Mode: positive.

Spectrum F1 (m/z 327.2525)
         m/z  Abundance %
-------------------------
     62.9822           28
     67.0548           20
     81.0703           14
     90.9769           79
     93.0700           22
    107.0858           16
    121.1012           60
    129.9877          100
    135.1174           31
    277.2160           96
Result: Tentative composition C19H35O4+. A better scan would help confirm this. (p = 0.89). Retention time: 7.1 min.
Peaks: m/z 277.2160 C18H29O2+ (loss of CH6O2); m/z 135.1174 C10H15+; m/z 121.1012 C9H13+; m/z 107.0858 C8H11+; m/z 93.0700 C7H9+; m/z 81.0703 C6H9+; m/z 67.0548 C5H7+
